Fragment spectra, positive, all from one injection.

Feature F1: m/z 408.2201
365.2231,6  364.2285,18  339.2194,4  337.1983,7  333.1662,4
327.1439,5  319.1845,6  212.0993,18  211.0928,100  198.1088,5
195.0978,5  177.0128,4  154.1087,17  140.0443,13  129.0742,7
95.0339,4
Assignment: Neutral losses: CO2 to 364.2285. By mass alone: 154.1087 C6H12N5+. Elutes at 2.9 min.

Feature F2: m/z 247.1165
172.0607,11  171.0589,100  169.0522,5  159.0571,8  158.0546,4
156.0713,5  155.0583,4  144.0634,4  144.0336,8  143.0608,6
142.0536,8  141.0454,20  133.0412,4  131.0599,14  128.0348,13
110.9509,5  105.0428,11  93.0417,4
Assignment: By mass alone: 131.0599 C8H7N2+. Elutes at 3.0 min.

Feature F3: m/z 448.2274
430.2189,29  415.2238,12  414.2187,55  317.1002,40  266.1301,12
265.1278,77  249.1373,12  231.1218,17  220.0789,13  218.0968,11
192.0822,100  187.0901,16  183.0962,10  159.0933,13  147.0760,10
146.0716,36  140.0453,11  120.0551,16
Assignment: By mass alone: 140.0453 C5H6N3O2+, 120.0551 C6H6N3+. Elutes at 3.1 min.

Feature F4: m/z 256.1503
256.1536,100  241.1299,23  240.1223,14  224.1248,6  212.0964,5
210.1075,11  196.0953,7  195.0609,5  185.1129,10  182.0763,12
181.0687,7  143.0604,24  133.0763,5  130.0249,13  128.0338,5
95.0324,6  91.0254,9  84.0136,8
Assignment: Neutral losses: C2H6O to 210.1075. Elutes at 3.4 min.

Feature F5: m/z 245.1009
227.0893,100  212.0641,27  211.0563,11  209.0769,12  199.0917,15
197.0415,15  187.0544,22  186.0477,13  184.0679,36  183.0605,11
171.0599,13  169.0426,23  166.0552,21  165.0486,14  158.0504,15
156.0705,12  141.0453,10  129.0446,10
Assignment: Neutral losses: H2O to 227.0893. Elutes at 3.6 min.

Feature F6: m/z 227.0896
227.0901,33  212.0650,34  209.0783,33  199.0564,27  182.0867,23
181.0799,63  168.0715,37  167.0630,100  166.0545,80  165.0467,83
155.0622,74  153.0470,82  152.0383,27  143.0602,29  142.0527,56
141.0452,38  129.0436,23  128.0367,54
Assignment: Neutral losses: H2O to 209.0783. By mass alone: 143.0602 C9H7N2+. Elutes at 3.7 min.

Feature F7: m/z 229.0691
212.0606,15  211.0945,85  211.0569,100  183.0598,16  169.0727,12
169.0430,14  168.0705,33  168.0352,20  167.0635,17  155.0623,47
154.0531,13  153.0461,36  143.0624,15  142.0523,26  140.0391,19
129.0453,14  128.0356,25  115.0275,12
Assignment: Neutral losses: H2O to 211.0569. Elutes at 3.8 min.

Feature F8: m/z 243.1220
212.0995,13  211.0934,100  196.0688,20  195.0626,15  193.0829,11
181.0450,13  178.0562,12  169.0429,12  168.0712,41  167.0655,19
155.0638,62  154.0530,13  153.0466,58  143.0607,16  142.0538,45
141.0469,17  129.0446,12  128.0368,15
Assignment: By mass alone: 129.0446 C8H5N2+. Elutes at 4.5 min.

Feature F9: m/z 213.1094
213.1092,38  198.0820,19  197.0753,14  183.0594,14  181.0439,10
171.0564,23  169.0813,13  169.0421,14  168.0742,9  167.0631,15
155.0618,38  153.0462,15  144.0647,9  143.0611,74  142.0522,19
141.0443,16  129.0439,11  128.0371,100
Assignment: No annotation. Elutes at 6.1 min.

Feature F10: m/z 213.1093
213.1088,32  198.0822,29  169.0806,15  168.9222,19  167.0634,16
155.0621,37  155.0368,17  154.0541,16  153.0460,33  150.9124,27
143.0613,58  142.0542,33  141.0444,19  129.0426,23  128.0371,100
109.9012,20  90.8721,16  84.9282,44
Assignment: Not annotated. Elutes at 9.8 min.

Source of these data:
Sample origin: Lactarius rubrilacteus
MS platform: impact HD
Setting: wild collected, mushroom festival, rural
Material: mushroom fruiting body tissue
Extract: methanol
Data set: Mount Pisgah Mushrooms 2019 Samples
